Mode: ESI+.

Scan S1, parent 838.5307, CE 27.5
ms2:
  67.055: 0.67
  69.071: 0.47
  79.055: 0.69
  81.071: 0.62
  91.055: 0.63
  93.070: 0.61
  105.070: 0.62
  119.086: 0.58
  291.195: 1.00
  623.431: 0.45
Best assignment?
Ion formula probably C45H76NO13+. (p = 0.56).
Annotated peaks: m/z 291.195 C18H27O3+; m/z 119.086 C9H11+; m/z 105.070 C8H9+; m/z 93.070 C7H9+; m/z 91.055 C7H7+; m/z 81.071 C6H9+; m/z 79.055 C6H7+; m/z 69.071 C5H9+; m/z 67.055 C5H7+

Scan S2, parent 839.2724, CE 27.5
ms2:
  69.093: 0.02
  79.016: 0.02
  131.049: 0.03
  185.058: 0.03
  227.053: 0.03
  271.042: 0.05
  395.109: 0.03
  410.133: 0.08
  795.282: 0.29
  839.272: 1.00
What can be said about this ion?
Neutral losses: CO2 to 795.282. Small ions: 131.049 C9H7O+.

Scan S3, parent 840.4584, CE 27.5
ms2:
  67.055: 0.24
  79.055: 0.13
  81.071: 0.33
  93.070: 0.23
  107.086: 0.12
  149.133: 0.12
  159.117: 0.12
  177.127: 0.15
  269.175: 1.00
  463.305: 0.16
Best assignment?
Likely formula C39H66O18 ([M+NH4]+, ion C39H70NO18+). (p = 0.90).
Annotated peaks: m/z 463.305 C27H43O6+; m/z 269.175 C15H25O4+; m/z 177.127 C12H17O+; m/z 159.117 C12H15+; m/z 149.133 C11H17+; m/z 107.086 C8H11+; m/z 93.070 C7H9+; m/z 81.071 C6H9+; m/z 79.055 C6H7+; m/z 67.055 C5H7+

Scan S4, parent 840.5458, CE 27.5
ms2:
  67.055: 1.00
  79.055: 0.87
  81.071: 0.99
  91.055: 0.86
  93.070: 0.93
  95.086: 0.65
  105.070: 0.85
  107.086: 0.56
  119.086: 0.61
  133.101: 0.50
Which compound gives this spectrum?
Small ions: 133.101 C10H13+, 119.086 C9H11+, 107.086 C8H11+, 105.070 C8H9+, 95.086 C7H11+, 93.070 C7H9+, 91.055 C7H7+, 81.071 C6H9+, 79.055 C6H7+. Possible markers: 91.055 (benzyl or tropylium).

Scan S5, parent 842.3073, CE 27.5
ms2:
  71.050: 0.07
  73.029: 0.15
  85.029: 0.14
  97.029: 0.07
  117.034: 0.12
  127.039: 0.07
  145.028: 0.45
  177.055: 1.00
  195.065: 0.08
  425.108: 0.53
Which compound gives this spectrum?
Ion formula probably C38H52NO20+. (p = 0.60).
Annotated peaks: m/z 425.108 C19H21O11+; m/z 195.065 C10H11O4+; m/z 177.055 C10H9O3+; m/z 145.028 C9H5O2+; m/z 127.039 C6H7O3+; m/z 117.034 C8H5O+; m/z 97.029 C5H5O2+; m/z 85.029 C4H5O2+; m/z 73.029 C3H5O2+; m/z 71.050 C4H7O+

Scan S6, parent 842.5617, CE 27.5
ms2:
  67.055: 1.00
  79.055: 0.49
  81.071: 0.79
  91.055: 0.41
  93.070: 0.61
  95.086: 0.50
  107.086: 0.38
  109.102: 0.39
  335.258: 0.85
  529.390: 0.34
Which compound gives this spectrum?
Small ions: 109.102 C8H13+, 107.086 C8H11+, 95.086 C7H11+, 93.070 C7H9+, 91.055 C7H7+, 81.071 C6H9+. Possible markers: 91.055 (benzyl or tropylium).

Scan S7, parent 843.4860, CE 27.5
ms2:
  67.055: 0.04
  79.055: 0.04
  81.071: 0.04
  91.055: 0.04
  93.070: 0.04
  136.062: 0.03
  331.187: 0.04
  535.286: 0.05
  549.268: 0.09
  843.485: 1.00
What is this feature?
Small ions: 136.062 C5H6N5+, 93.070 C7H9+, 91.055 C7H7+, 81.071 C6H9+, 79.055 C6H7+. Possible markers: 136.062 (protonated adenine), 91.055 (benzyl or tropylium).

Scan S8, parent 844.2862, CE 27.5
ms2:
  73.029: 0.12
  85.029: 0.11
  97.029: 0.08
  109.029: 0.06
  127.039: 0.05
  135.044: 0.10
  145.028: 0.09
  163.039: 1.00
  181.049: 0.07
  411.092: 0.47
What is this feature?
Ion formula probably C37H50NO21+. (p = 0.88).
Annotated peaks: m/z 411.092 C18H19O11+; m/z 181.049 C9H9O4+; m/z 163.039 C9H7O3+; m/z 145.028 C9H5O2+; m/z 135.044 C8H7O2+; m/z 127.039 C6H7O3+; m/z 109.029 C6H5O2+; m/z 97.029 C5H5O2+; m/z 85.029 C4H5O2+; m/z 73.029 C3H5O2+

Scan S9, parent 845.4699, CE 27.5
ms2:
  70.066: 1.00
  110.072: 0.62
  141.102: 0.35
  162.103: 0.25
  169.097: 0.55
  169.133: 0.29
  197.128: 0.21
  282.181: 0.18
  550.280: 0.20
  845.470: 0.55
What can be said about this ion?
Small ions: 169.133 C9H17N2O+, 169.097 C8H13N2O2+, 162.103 C9H12N3+, 141.102 C7H13N2O+, 110.072 C5H8N3+. Possible markers: 110.072 (histidine immonium).

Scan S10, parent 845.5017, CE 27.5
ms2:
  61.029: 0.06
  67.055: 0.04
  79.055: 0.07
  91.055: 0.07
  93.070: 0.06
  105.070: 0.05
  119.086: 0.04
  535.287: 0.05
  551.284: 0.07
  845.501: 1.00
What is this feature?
Small ions: 119.086 C9H11+, 105.070 C8H9+, 93.070 C7H9+, 91.055 C7H7+. Possible markers: 91.055 (benzyl or tropylium).

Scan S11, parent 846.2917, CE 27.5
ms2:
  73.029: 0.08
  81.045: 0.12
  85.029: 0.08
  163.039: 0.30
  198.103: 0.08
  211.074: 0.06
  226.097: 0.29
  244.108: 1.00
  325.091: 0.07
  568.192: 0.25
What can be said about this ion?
Small ions: 85.029 C4H5O2+, 81.045 C4H5N2+.

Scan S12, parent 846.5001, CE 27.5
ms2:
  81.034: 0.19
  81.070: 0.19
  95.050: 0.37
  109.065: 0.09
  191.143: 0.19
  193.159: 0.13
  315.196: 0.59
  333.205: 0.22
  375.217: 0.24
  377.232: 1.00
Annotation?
Small ions: 109.065 C7H9O+, 95.050 C6H7O+, 81.070 C6H9+, 81.034 C5H5O+.

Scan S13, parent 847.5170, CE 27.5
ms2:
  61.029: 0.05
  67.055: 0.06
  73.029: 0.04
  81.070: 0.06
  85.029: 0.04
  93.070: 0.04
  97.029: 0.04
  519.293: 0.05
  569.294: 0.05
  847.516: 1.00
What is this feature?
Likely formula C45H76O13 ([M+Na]+, ion C45H76NaO13+). (p = 0.76).
Annotated peaks: m/z 847.516 precursor; m/z 569.294 C27H46NaO11+; m/z 519.293 C27H44NaO8+; m/z 97.029 C5H5O2+; m/z 93.070 C7H9+; m/z 85.029 C4H5O2+; m/z 81.070 C6H9+; m/z 73.029 C3H5O2+; m/z 67.055 C5H7+; m/z 61.029 C2H5O2+

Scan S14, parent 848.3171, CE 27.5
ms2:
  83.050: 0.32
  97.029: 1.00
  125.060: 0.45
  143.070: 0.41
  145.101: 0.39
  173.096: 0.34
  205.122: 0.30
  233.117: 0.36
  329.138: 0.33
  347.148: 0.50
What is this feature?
Small ions: 145.101 C11H13+, 143.070 C7H11O3+, 125.060 C7H9O2+, 97.029 C5H5O2+, 83.050 C5H7O+.

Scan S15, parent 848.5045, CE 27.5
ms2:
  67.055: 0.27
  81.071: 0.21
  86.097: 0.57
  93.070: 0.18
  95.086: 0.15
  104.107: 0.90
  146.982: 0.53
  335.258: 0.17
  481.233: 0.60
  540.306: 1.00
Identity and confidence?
Small ions: 104.107 C5H14NO+, 95.086 C7H11+, 93.070 C7H9+, 86.097 C5H12N+, 81.071 C6H9+. Possible markers: 104.107 (choline).

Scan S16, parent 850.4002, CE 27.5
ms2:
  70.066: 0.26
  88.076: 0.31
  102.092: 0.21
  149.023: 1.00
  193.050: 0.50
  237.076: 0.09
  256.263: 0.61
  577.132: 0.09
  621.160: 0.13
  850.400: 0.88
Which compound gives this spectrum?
Small ions: 102.092 C5H12NO+, 88.076 C4H10NO+.

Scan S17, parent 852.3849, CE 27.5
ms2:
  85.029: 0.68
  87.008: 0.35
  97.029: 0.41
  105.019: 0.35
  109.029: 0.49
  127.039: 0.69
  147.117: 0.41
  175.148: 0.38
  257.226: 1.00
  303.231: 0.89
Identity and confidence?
Small ions: 147.117 C11H15+, 127.039 C6H7O3+, 109.029 C6H5O2+, 105.019 C3H5O4+, 97.029 C5H5O2+, 87.008 C3H3O3+, 85.029 C4H5O2+.

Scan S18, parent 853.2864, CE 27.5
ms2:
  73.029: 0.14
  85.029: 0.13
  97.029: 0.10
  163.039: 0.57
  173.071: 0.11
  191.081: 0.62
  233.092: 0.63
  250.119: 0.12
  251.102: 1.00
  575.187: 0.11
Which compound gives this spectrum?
Small ions: 97.029 C5H5O2+, 85.029 C4H5O2+.

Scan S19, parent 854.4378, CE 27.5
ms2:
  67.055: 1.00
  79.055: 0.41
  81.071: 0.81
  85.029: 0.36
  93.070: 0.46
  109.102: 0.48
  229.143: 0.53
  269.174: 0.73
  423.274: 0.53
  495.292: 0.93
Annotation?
Small ions: 109.102 C8H13+, 93.070 C7H9+, 85.029 C4H5O2+, 81.071 C6H9+, 79.055 C6H7+.

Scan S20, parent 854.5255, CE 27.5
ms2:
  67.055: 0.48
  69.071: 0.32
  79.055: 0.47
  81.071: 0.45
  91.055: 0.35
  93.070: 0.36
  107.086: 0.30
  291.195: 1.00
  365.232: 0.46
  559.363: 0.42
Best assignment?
Small ions: 107.086 C8H11+, 93.070 C7H9+, 91.055 C7H7+, 81.071 C6H9+, 79.055 C6H7+. Possible markers: 91.055 (benzyl or tropylium).

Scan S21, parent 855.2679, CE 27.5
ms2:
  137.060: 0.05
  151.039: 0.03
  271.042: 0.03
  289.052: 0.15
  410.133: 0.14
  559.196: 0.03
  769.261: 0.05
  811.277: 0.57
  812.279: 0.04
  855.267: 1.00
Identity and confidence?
Likely formula C40H48O19 ([M+Na]+, ion C40H48NaO19+).

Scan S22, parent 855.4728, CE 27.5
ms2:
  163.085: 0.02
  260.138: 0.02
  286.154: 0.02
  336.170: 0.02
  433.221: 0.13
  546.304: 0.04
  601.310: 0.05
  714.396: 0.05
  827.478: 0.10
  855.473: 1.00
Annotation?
Ion formula probably C41H63N10O10+. (p = 0.54).
Annotated peaks: m/z 855.473 precursor; m/z 827.478 C40H63N10O9+ loss of CO; m/z 601.310 C28H41N8O7+; m/z 336.170 C20H22N3O2+

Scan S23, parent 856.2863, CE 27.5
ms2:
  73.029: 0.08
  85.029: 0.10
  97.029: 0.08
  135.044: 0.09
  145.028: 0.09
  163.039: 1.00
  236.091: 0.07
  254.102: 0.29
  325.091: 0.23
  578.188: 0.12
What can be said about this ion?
Ion formula probably C38H50NO21+. (p = 0.60).
Annotated peaks: m/z 578.188 C27H32NO13+; m/z 325.091 C15H17O8+; m/z 254.102 C12H16NO5+; m/z 163.039 C9H7O3+; m/z 145.028 C9H5O2+; m/z 135.044 C8H7O2+; m/z 97.029 C5H5O2+; m/z 85.029 C4H5O2+; m/z 73.029 C3H5O2+

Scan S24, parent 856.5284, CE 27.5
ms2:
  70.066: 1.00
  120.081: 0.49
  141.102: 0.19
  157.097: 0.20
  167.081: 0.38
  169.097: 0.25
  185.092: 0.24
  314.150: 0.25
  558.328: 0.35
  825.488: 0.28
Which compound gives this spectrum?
Neutral losses: CH5N to 825.488. Small ions: 169.097 C8H13N2O2+, 167.081 C8H11N2O2+, 157.097 C7H13N2O2+, 141.102 C7H13N2O+, 120.081 C8H10N+. Possible markers: 120.081 (phenylalanine immonium).

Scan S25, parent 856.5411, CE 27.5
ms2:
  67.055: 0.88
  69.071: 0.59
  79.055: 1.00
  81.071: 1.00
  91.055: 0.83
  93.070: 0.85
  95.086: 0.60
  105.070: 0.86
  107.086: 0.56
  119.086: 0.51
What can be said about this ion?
Small ions: 119.086 C9H11+, 107.086 C8H11+, 105.070 C8H9+, 95.086 C7H11+, 93.070 C7H9+, 91.055 C7H7+, 81.071 C6H9+, 79.055 C6H7+. Possible markers: 91.055 (benzyl or tropylium).

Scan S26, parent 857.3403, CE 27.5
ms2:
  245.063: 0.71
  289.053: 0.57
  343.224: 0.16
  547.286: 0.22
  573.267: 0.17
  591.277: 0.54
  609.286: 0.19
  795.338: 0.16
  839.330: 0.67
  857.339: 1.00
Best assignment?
Neutral losses: H2O to 839.330.

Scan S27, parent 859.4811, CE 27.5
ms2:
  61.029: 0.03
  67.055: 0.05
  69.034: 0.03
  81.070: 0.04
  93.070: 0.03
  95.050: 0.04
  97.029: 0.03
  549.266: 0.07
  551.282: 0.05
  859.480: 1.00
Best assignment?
Small ions: 97.029 C5H5O2+, 95.050 C6H7O+, 93.070 C7H9+, 81.070 C6H9+.

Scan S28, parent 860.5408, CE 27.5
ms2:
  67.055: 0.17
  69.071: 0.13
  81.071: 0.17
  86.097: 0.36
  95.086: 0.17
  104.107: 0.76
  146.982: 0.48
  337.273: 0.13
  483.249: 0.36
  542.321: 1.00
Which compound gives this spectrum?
Small ions: 104.107 C5H14NO+, 95.086 C7H11+, 86.097 C5H12N+, 81.071 C6H9+. Possible markers: 104.107 (choline).

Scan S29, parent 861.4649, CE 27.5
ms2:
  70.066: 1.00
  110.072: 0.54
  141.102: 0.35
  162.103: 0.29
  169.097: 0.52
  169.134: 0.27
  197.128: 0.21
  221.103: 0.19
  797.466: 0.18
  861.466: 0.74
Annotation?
Small ions: 169.134 C9H17N2O+, 169.097 C8H13N2O2+, 162.103 C9H12N3+, 141.102 C7H13N2O+, 110.072 C5H8N3+. Possible markers: 110.072 (histidine immonium).

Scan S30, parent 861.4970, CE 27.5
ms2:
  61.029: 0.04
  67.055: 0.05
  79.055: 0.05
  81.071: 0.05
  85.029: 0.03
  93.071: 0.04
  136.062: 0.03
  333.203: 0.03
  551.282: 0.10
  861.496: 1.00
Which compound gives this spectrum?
Small ions: 136.062 C5H6N5+, 93.071 C7H9+, 85.029 C4H5O2+. Possible markers: 136.062 (protonated adenine).

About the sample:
Source given for the study: Leonurus japonicus
Instrument: Q Exactive
Data set: Reference metabolome of Leonurus japonicus, several tissues, redundant spectra removed
